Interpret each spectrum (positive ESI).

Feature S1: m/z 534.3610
89.0598 -> 100 (C4H9O2+) / 133.0860 -> 48 (C6H13O3+) / 71.0859 -> 45 (C5H11+) / 105.0336 -> 36 (C7H5O+) / 87.0442 -> 30 (C4H7O2+) / 57.0704 -> 28 (C4H9+) / 121.0650 -> 26 (C8H9O+) / 73.0287 -> 23 (C3H5O2+) / 163.0755 -> 19 (C10H11O2+) / 85.1013 -> 18 (C6H13+) / 125.0963 -> 16 / 80.0546 -> 15 / 177.1122 -> 14 (C8H17O4+) / 227.1280 -> 13 (C12H19O4+) / 83.0857 -> 12 (C6H11+) / 102.0676 -> 12 / 362.1278 -> 12 / 189.1123 -> 11 (C9H17O4+) / 93.0700 -> 10 (C7H9+) / 175.0970 -> 10 (C8H15O4+) / 447.3474 -> 9 / 165.0911 -> 9 (C10H13O2+) / 245.1378 -> 9 (C12H21O5+) / 97.1012 -> 9 (C7H13+) / 81.0700 -> 8 (C6H9+) / 124.0807 -> 8 / 109.1012 -> 8 (C8H13+) / 95.0855 -> 7 (C7H11+) / 147.0807 -> 7 (C10H11O+) / 73.0650 -> 7 (C4H9O+) / 107.0857 -> 7 (C8H11+) / 131.0705 -> 7 (C6H11O3+) / 111.0802 -> 6 (C7H11O+) / 69.0702 -> 6 (C5H9+) / 95.0492 -> 6 (C6H7O+) / 311.2578 -> 5 (C19H35O3+)
Result: Tentative composition C27H52NO9+. Retention 4.2 min.

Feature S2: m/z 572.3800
89.0598 -> 100 (C4H9O2+) / 133.0861 -> 53 (C6H13O3+) / 227.1281 -> 47 (C12H19O4+) / 125.0962 -> 39 / 71.0859 -> 38 (C5H11+) / 293.2107 -> 37 (C18H29O3+) / 87.0442 -> 35 (C4H7O2+) / 73.0287 -> 33 (C3H5O2+) / 57.0704 -> 28 (C4H9+) / 95.0856 -> 25 (C7H11+) / 189.1123 -> 25 (C9H17O4+) / 97.1012 -> 23 (C7H13+) / 245.1385 -> 23 (C12H21O5+) / 121.0651 -> 22 (C8H9O+) / 107.0857 -> 22 (C8H11+) / 85.1013 -> 22 (C6H13+) / 93.0700 -> 19 (C7H9+) / 81.0701 -> 19 (C6H9+) / 275.1994 -> 18 (C18H27O2+) / 102.0676 -> 18 / 80.0546 -> 18 / 177.1123 -> 17 (C8H17O4+) / 83.0858 -> 15 (C6H11+) / 151.1120 -> 14 (C10H15O+) / 109.1013 -> 14 (C8H13+) / 59.0496 -> 14 (C3H7O+) / 67.0547 -> 14 (C5H7+) / 95.0493 -> 13 (C6H7O+) / 165.0912 -> 12 (C10H13O2+) / 55.0548 -> 12 (C4H7+) / 447.3467 -> 11 (C28H47O4+ (C2H7NO5 lost)) / 123.0806 -> 11 / 121.1012 -> 11 / 119.0855 -> 11 (C9H11+) / 124.0806 -> 10 / 163.1123 -> 10 (C11H15O+)
Result: Tentative composition C30H54NO9+. Another ion of the same compound would help confirm this. Estimated probability 0.60. Retention 4.2 min.

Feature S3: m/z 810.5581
89.0599 -> 100 (C4H9O2+) / 133.0861 -> 60 (C6H13O3+) / 87.0443 -> 30 (C4H7O2+) / 71.0859 -> 29 (C5H11+) / 85.1014 -> 18 (C6H13+) / 291.2315 -> 17 (C19H31O2+) / 177.1125 -> 16 (C8H17O4+) / 247.2060 -> 15 (C17H27O+) / 57.0704 -> 14 (C4H9+) / 121.0650 -> 12 (C8H9O+) / 131.0705 -> 9 (C6H11O3+) / 147.0808 -> 9 (C10H11O+) / 149.0965 -> 8 (C10H13O+) / 165.0914 -> 6 (C10H13O2+) / 447.3464 -> 5 / 175.0969 -> 5 (C8H15O4+) / 163.1124 -> 4 (C11H15O+) / 135.0806 -> 4 / 292.2358 -> 4 / 73.0652 -> 4 / 134.0895 -> 4 / 90.0631 -> 3
Result: [M+NH4]+ of C41H76O14; a weak lead is CCCCCCCCCc1ccc(OCCOCCOCCOCCOCCOCCOCCOCCOCCOCCOCCOCCOCCO)cc1 or something close to it. Estimated probability 0.52. Retention 4.4 min.
Ranked candidates for C41H76O14 [M+NH4]+: CCCCCCCCCc1ccc(OCCOCCOCCOCCOCCOCCOCCOCCOCCOCCOCCOCCOCCO)cc1 0.23; CCCCCCC(C)(C)c1ccc(OCCOCCOCCOCCOCCOCCOCCOCCOCCOCCOCCOCCOCCO)cc1 0.05; CCC(C)CCC(CC)c1ccc(OCCOCCOCCOCCOCCOCCOCCOCCOCCOCCOCCOCCOCCO)cc1 0.05; CCCCCC(C)(CC)c1ccc(OCCOCCOCCOCCOCCOCCOCCOCCOCCOCCOCCOCCOCCO)cc1 0.03; none of these 0.64

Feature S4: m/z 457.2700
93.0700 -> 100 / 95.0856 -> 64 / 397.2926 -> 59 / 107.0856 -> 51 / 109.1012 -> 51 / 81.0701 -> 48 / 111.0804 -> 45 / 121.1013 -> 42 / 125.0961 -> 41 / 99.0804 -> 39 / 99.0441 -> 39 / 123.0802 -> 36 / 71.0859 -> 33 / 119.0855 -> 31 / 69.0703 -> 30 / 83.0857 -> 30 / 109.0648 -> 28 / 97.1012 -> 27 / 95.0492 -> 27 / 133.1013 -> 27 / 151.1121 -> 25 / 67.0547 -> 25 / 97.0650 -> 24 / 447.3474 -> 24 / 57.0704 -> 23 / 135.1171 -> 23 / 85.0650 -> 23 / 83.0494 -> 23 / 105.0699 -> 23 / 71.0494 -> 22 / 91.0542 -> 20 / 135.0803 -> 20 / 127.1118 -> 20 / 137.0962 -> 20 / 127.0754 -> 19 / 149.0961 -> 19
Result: By mass alone: 135.1171 C10H15+, 133.1013 C10H13+, 119.0855 C9H11+, 109.1012 C8H13+, 107.0856 C8H11+, 105.0699 C8H9+, 97.1012 C7H13+, 95.0856 C7H11+, 93.0700 C7H9+, 91.0542 C7H7+, 83.0857 C6H11+, 81.0701 C6H9+, 71.0859 C5H11+, 69.0703 C5H9+, 67.0547 C5H7+, 57.0704 C4H9+. Ranked ion formulas (unconfirmed): C24H42O6P+ (100% of fragment height). Retention 4.2 min.

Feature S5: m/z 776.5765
89.0599 -> 100 (C4H9O2+) / 133.0861 -> 56 (C6H13O3+) / 57.0704 -> 38 (C4H9+) / 71.0859 -> 33 (C5H11+) / 85.1014 -> 25 (C6H13+) / 87.0443 -> 15 (C4H7O2+) / 177.1125 -> 15 (C8H17O4+) / 117.0912 -> 10 (C6H13O2+) / 101.0599 -> 10 (C5H9O2+) / 73.0652 -> 9 (C4H9O+) / 447.3481 -> 5 / 97.1014 -> 5 (C7H13+) / 99.1169 -> 5 (C7H15+) / 131.0705 -> 4 / 90.0631 -> 4 / 69.0703 -> 4 / 134.0894 -> 3 / 111.1170 -> 3 / 113.1326 -> 3
Result: C38H82NO14+; most likely C38H78O14 as [M+NH4]+. No structure assigned. Likely class: Organooxygen compounds. Estimated probability 0.85. Retention 4.4 min.
Ranked candidates for C38H78O14 [M+NH4]+: CCCCCCCCCCCCOCCOCCOCCOCCOCCOCCOCCOCCOCCOCCOCCOCCOCCO 0.30; none of these 0.70

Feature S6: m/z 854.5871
89.0599 -> 100 (C4H9O2+) / 133.0862 -> 60 (C6H13O3+) / 87.0443 -> 35 (C4H7O2+) / 71.0859 -> 27 (C5H11+) / 291.2318 -> 18 (C19H31O2+) / 247.2058 -> 18 (C17H27O+) / 85.1014 -> 17 (C6H13+) / 177.1126 -> 14 (C8H17O4+) / 57.0705 -> 13 (C4H9+) / 121.0650 -> 11 (C8H9O+) / 131.0705 -> 10 (C6H11O3+) / 147.0807 -> 10 (C10H11O+) / 149.0965 -> 8 (C10H13O+) / 447.3480 -> 6 (C28H47O4+) / 175.0968 -> 6 (C8H15O4+) / 165.0913 -> 5 (C10H13O2+) / 90.0631 -> 4 / 73.0652 -> 4 (C4H9O+) / 135.0807 -> 4 / 163.1119 -> 4
Result: [M+NH4]+ of C43H80O15; a weak lead is CCCCCCCCCc1ccc(OCCOCCOCCOCCOCCOCCOCCOCCOCCOCCOCCOCCOCCOCCO)cc1 or something close to it. Likely class: Phenol ethers. Estimated probability 0.52. Retention 4.4 min.
Ranked candidates for C43H80O15 [M+NH4]+: CCCCCCCCCc1ccc(OCCOCCOCCOCCOCCOCCOCCOCCOCCOCCOCCOCCOCCOCCO)cc1 0.33; CCC(C)CCC(CC)c1ccc(OCCOCCOCCOCCOCCOCCOCCOCCOCCOCCOCCOCCOCCOCCO)cc1 0.06; CCCCCCC(C)(C)c1ccc(OCCOCCOCCOCCOCCOCCOCCOCCOCCOCCOCCOCCOCCOCCO)cc1 0.04; none of these 0.57

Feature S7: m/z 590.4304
89.0598 -> 100 / 133.0861 -> 61 / 71.0859 -> 31 (C5H11+) / 121.0649 -> 24 (C8H9O+) / 291.2317 -> 24 (C19H31O2+) / 85.1014 -> 20 (C6H13+) / 87.0442 -> 18 (C4H7O2+) / 247.2059 -> 18 (C17H27O+) / 57.0704 -> 17 (C4H9+) / 177.1125 -> 15 / 165.0913 -> 14 (C10H13O2+) / 147.0806 -> 10 (C10H11O+) / 227.1281 -> 7 (C12H19O4+) / 149.0962 -> 7 (C10H13O+) / 241.1435 -> 6 (C13H21O4+) / 93.0700 -> 5 (C7H9+) / 209.1173 -> 5 (C12H17O3+) / 447.3478 -> 5 (C28H47O4+ (C3H13NO5 lost)) / 131.0705 -> 5 (C6H11O3+) / 97.1013 -> 5 (C7H13+) / 163.1118 -> 5 (C11H15O+) / 125.0965 -> 5 / 292.2353 -> 4 / 135.0806 -> 4 / 371.2430 -> 4 (C20H35O6+) / 139.1122 -> 4 (C9H15O+) / 573.4017 -> 4 (C31H57O9+ (NH3 lost)) / 121.1013 -> 4 / 189.1125 -> 4 (C9H17O4+) / 411.2394 -> 4 / 447.2595 -> 4 / 90.0631 -> 4 / 385.2591 -> 4 / 429.2483 -> 4 / 335.2572 -> 3 / 107.0855 -> 3
Result: C31H60NO9+; most likely C31H56O9 as [M+NH4]+. No structure assigned. Estimated probability 0.72. Retention 4.4 min.
Ranked candidates for C31H56O9 [M+NH4]+: CCCCCCCCCc1ccc(OCCOCCOCCOCCOCCOCCOCCOCCO)cc1 0.22; CCCCCCC(C)(C)c1ccc(OCCOCCOCCOCCOCCOCCOCCOCCO)cc1 0.05; none of these 0.73

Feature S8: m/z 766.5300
89.0598 -> 100 (C4H9O2+) / 133.0861 -> 61 (C6H13O3+) / 87.0442 -> 29 (C4H7O2+) / 71.0859 -> 27 (C5H11+) / 291.2317 -> 19 (C19H31O2+) / 85.1014 -> 19 (C6H13+) / 247.2057 -> 15 (C17H27O+) / 177.1125 -> 15 (C8H17O4+) / 121.0650 -> 13 (C8H9O+) / 57.0704 -> 13 (C4H9+) / 131.0706 -> 10 (C6H11O3+) / 147.0808 -> 8 (C10H11O+) / 447.3469 -> 7 / 165.0912 -> 6 (C10H13O2+) / 149.0963 -> 6 (C10H13O+) / 163.1121 -> 5 (C11H15O+) / 135.0805 -> 5 / 175.0967 -> 5 (C8H15O4+) / 73.0651 -> 4 / 292.2355 -> 3 / 134.0894 -> 3 / 117.0913 -> 3 / 90.0632 -> 3
Result: [M+NH4]+ of C39H72O13; a weak lead is CCCCCCCCCc1ccc(OCCOCCOCCOCCOCCOCCOCCOCCOCCOCCOCCOCCO)cc1 or something close to it. Estimated probability 0.52. Retention 4.4 min.
Ranked candidates for C39H72O13 [M+NH4]+: CCCCCCCCCc1ccc(OCCOCCOCCOCCOCCOCCOCCOCCOCCOCCOCCOCCO)cc1 0.33; CCCCCCC(C)(C)c1ccc(OCCOCCOCCOCCOCCOCCOCCOCCOCCOCCOCCOCCO)cc1 0.04; none of these 0.63

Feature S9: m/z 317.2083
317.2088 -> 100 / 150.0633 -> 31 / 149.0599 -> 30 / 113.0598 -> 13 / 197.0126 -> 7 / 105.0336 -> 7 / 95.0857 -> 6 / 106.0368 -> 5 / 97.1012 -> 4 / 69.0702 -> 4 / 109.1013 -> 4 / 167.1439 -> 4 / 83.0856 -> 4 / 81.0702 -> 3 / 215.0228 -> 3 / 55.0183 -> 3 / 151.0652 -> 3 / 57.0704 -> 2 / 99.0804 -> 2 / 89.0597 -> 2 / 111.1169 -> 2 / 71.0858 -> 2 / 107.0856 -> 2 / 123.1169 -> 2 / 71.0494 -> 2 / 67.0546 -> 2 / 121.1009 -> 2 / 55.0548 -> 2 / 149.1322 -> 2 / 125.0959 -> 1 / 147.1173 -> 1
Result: By mass alone: 167.1439 C11H19O+, 149.1322 C11H17+, 123.1169 C9H15+, 111.1169 C8H15+, 109.1013 C8H13+, 107.0856 C8H11+, 97.1012 C7H13+, 95.0857 C7H11+, 89.0597 C4H9O2+, 83.0856 C6H11+, 81.0702 C6H9+, 71.0858 C5H11+, 69.0702 C5H9+, 67.0546 C5H7+, 57.0704 C4H9+, 55.0548 C4H7+, 55.0183 C3H3O+. Retention 4.2 min.

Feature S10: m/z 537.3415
125.0963 -> 100 / 89.0598 -> 85 / 275.2005 -> 80 (C18H27O2+) / 227.1282 -> 69 (C12H19O4+) / 97.1013 -> 66 (C7H13+) / 71.0859 -> 62 (C5H11+) / 87.0442 -> 54 (C4H7O2+) / 189.1122 -> 52 (C9H17O4+) / 107.0856 -> 47 (C8H11+) / 151.1120 -> 42 (C10H15O+) / 81.0701 -> 40 (C6H9+) / 245.1383 -> 40 (C12H21O5+) / 133.0861 -> 40 / 537.3388 -> 37 (C30H49O8+ (precursor)) / 95.0856 -> 37 (C7H11+) / 57.0704 -> 33 (C4H9+) / 83.0857 -> 33 (C6H11+) / 121.0648 -> 33 (C8H9O+) / 109.1013 -> 32 (C8H13+) / 67.0546 -> 32 (C5H7+) / 93.0700 -> 32 (C7H9+) / 177.1278 -> 30 (C12H17O+) / 293.2102 -> 29 (C18H29O3+) / 69.0702 -> 28 (C5H9+) / 55.0548 -> 26 (C4H7+) / 119.0857 -> 26 (C9H11+) / 163.1119 -> 25 (C11H15O+) / 447.3485 -> 25 (C28H47O4+ (C2H2O4 lost)) / 133.1011 -> 24 (C10H13+) / 165.1272 -> 23 (C11H17O+) / 121.1011 -> 23 / 99.0805 -> 23 (C6H11O+) / 149.0598 -> 23 (C9H9O2+) / 95.0493 -> 22 (C6H7O+) / 85.1013 -> 22 (C6H13+) / 149.0962 -> 22 (C10H13O+)
Result: Tentative composition C30H49O8+. A better scan would help confirm this. Estimated probability 0.89. Retention 4.2 min.

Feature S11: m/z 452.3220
89.0598 -> 100 (C4H9O2+) / 163.1330 -> 92 (C8H19O3+ (*OCCOCCOCCCC)) / 155.0704 -> 91 (C8H11O3+) / 145.1224 -> 66 (C8H17O2+ (*CCOCCOCCCC)) / 317.1958 -> 38 / 217.1073 -> 33 (C10H17O5+) / 107.0704 -> 23 (C4H11O3+) / 255.1590 -> 22 / 111.0442 -> 16 (C6H7O2+) / 57.0704 -> 15 (C4H9+ (*CCCC)) / 157.0862 -> 15 (C8H13O3+) / 173.0810 -> 14 (C8H13O4+) / 101.0962 -> 13 (C6H13O+ (*CCOCCCC)) / 273.1691 -> 11 / 318.1991 -> 8 / 164.1366 -> 8 / 83.0857 -> 7 (C6H11+) / 261.1329 -> 7 / 156.0738 -> 7 / 55.0547 -> 6 (C4H7+) / 95.0856 -> 6 (C7H11+) / 146.1258 -> 5 / 81.0701 -> 5 (C6H9+) / 107.0855 -> 5 (C8H11+) / 67.0546 -> 4 (C5H7+) / 90.0629 -> 4 / 73.0652 -> 4 / 218.1100 -> 4 / 125.0961 -> 3 / 71.0858 -> 3 / 109.1012 -> 3 / 93.0701 -> 3 / 123.0803 -> 3
Result: [M+NH4]+ of C22H42O8, probably Bis[2-(2-butoxyethoxy)ethyl] hexandioate, CCCCOCCOCCOC(=O)CCCCC(=O)OCCOCCOCCCC. Estimated probability 0.70. Retention 4.2 min.
Ranked candidates for C22H42O8 [M+NH4]+: Bis[2-(2-butoxyethoxy)ethyl] hexandioate, CCCCOCCOCCOC(=O)CCCCC(=O)OCCOCCOCCCC 0.70; bis[2-(2-butoxyethoxy)ethyl] 2-propylpropanedioate, CCCCOCCOCCOC(=O)C(CCC)C(=O)OCCOCCOCCCC 0.03; none of these 0.27

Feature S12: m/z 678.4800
89.0599 -> 100 (C4H9O2+) / 133.0862 -> 61 (C6H13O3+) / 71.0859 -> 30 (C5H11+) / 87.0443 -> 23 (C4H7O2+) / 291.2318 -> 20 (C19H31O2+) / 85.1014 -> 18 (C6H13+) / 121.0650 -> 17 (C8H9O+) / 247.2059 -> 15 (C17H27O+) / 57.0704 -> 15 (C4H9+) / 177.1126 -> 15 (C8H17O4+) / 147.0807 -> 10 (C10H11O+) / 165.0913 -> 9 (C10H13O2+) / 131.0705 -> 7 (C6H11O3+) / 149.0965 -> 7 (C10H13O+) / 447.3486 -> 7 / 135.0807 -> 5 / 93.0699 -> 4 (C7H9+) / 292.2356 -> 4 / 73.0651 -> 4 / 163.1123 -> 4 / 175.0967 -> 3 / 191.1065 -> 3 / 335.2595 -> 3 / 134.0895 -> 3 / 119.0858 -> 3 / 209.1175 -> 3 / 107.0856 -> 3
Result: [M+NH4]+ of C35H64O11; a weak lead is CC(C)CCCCCCc1ccc(OCCOCCOCCOCCOCCOCCOCCOCCOCCOCCO)cc1 or something close to it. Likely class: Phenol ethers. Estimated probability 0.52. Retention 4.4 min.
Ranked candidates for C35H64O11 [M+NH4]+: CCCCCCCCCc1ccc(OCCOCCOCCOCCOCCOCCOCCOCCOCCOCCO)cc1 0.29; CCCCCCC(C)(C)c1ccc(OCCOCCOCCOCCOCCOCCOCCOCCOCCOCCO)cc1 0.14; CC(C)C(C)CC(C)(C)c1ccc(OCCOCCOCCOCCOCCOCCOCCOCCOCCOCCO)cc1 0.06; CC(C)CCCCCCc1ccc(OCCOCCOCCOCCOCCOCCOCCOCCOCCOCCO)cc1 0.03; none of these 0.48

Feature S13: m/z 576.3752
227.1283 -> 100 (C12H19O4+) / 125.0963 -> 65 / 189.1124 -> 57 (C9H17O4+) / 371.2435 -> 54 (C20H35O6+) / 97.1013 -> 45 (C7H13+) / 397.2229 -> 31 / 57.0704 -> 26 (C4H9+) / 415.2335 -> 24 (C21H35O8+ (C8H19NO2 lost)) / 171.1018 -> 16 (C9H15O3+) / 127.1119 -> 15 (C8H15O+) / 89.0598 -> 15 (C4H9O2+) / 541.3378 -> 13 (C29H49O9+ (H2O + NH3 lost)) / 107.0856 -> 13 (C8H11+) / 228.1316 -> 13 / 83.0858 -> 12 (C6H11+) / 372.2469 -> 10 / 67.0546 -> 9 (C5H7+) / 55.0548 -> 9 (C4H7+) / 153.0913 -> 8 (C9H13O2+) / 109.1013 -> 8 (C8H13+) / 133.0861 -> 8 (C6H13O3+) / 135.0806 -> 7 / 87.0442 -> 7 (C4H7O2+) / 245.1384 -> 7 (C12H21O5+) / 398.2262 -> 7 / 190.1158 -> 6 / 71.0859 -> 6 (C5H11+) / 126.0996 -> 6 / 143.1069 -> 5 (C8H15O2+) / 416.2368 -> 5 / 81.0701 -> 5 (C6H9+) / 542.3412 -> 5 / 201.1486 -> 4 (C11H21O3+) / 93.0700 -> 4 (C7H9+) / 121.0649 -> 4 (C8H9O+) / 79.0546 -> 4 (C6H7+)
Result: Tentative composition C29H54NO10+. Retention 4.3 min.

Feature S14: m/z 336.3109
151.0967 -> 100 (C6H15O4+ (C12H27N lost)) / 89.0598 -> 99 / 57.0704 -> 70 (C4H9+) / 71.0859 -> 65 (C5H11+) / 85.1013 -> 50 (C6H13+) / 133.0860 -> 28 / 319.2848 -> 25 (C18H39O4+ (NH3 lost)) / 99.1169 -> 8 (C7H15+) / 152.1000 -> 7 / 107.0704 -> 6 (C4H11O3+) / 320.2877 -> 5 / 86.1046 -> 3 / 90.0631 -> 3 / 113.1325 -> 3
Result: Likely Triethylene Glycol Monododecyl Ether, CCCCCCCCCCCCOCCOCCOCCO or a close isomer (C18H38O4, [M+NH4]+). Estimated probability 0.79. Retention 4.4 min.
Ranked candidates for C18H38O4 [M+NH4]+: Triethylene Glycol Monododecyl Ether, CCCCCCCCCCCCOCCOCCOCCO 0.79; 2-[2-[2-(10-methylundecoxy)ethoxy]ethoxy]ethanol, CC(C)CCCCCCCCCOCCOCCOCCO 0.03; none of these 0.18

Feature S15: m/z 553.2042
553.2050 -> 100 (C28H34NaO10+ (precursor)) / 333.0945 -> 33 (C15H18NaO7+) / 89.0598 -> 17 (C4H9O2+) / 431.1682 -> 16 / 133.0860 -> 10 (C6H13O3+) / 87.0442 -> 9 (C4H7O2+) / 71.0859 -> 6 (C5H11+) / 97.1014 -> 6 (C7H13+) / 233.0782 -> 5 (C11H14NaO4+) / 125.0960 -> 5 / 57.0704 -> 4 (C4H9+) / 95.0855 -> 4 (C7H11+) / 334.0963 -> 4 / 111.1171 -> 4 (C8H15+) / 109.1012 -> 4 (C8H13+) / 81.0701 -> 4 (C6H9+) / 85.1014 -> 4 (C6H13+) / 93.0701 -> 3 (C7H9+) / 107.0858 -> 3 (C8H11+) / 432.1709 -> 3 / 177.1124 -> 3 (C8H17O4+) / 121.0649 -> 3 (C8H9O+) / 99.0807 -> 3 (C6H11O+) / 83.0856 -> 2 (C6H11+) / 193.1231 -> 2 (C12H17O2+) / 95.0492 -> 2 (C6H7O+) / 133.1014 -> 2 (C10H13+) / 105.0337 -> 2 (C7H5O+) / 123.0808 -> 2 / 69.0702 -> 2 (C5H9+) / 121.1013 -> 2 / 99.0443 -> 2 (C5H7O2+) / 447.3477 -> 2 / 149.0600 -> 2 (C9H9O2+) / 135.0805 -> 2 / 227.1281 -> 2 (C12H19O4+)
Result: Tentative composition C28H34NaO10+. A better scan would help confirm this. Estimated probability 0.71. Retention 4.2 min.

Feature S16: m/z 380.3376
89.0599 -> 100 / 57.0704 -> 58 (C4H9+) / 195.1230 -> 57 (C8H19O5+ (C12H27N lost)) / 71.0859 -> 52 (C5H11+) / 133.0861 -> 47 / 363.3112 -> 39 (C20H43O5+ (NH3 lost)) / 85.1014 -> 38 (C6H13+) / 177.1124 -> 11 / 364.3148 -> 10 / 151.0967 -> 7 (C6H15O4+) / 107.0704 -> 6 (C4H11O3+) / 99.1170 -> 6 (C7H15+) / 196.1262 -> 5 / 97.1014 -> 4 (C7H13+) / 111.1170 -> 4 / 90.0630 -> 4 / 69.0703 -> 3
Result: Likely 3,6,9,12-Tetraoxatetracosan-1-ol, CCCCCCCCCCCCOCCOCCOCCOCCO or a close isomer (C20H42O5, [M+NH4]+). Likely class: Organooxygen compounds. Estimated probability 0.79. Retention 4.4 min.
Ranked candidates for C20H42O5 [M+NH4]+: 3,6,9,12-Tetraoxatetracosan-1-ol, CCCCCCCCCCCCOCCOCCOCCOCCO 0.79; 2-[2-[2-[2-(5-methylundecoxy)ethoxy]ethoxy]ethoxy]ethanol, CCCCCCC(C)CCCCOCCOCCOCCOCCO 0.05; none of these 0.16

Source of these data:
Sample origin: Homo sapiens
Instrument: Q Exactive
Extract: ethanol-water (9:1)
Method: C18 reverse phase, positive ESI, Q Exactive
Material: oral cavity swab
Time: day 6
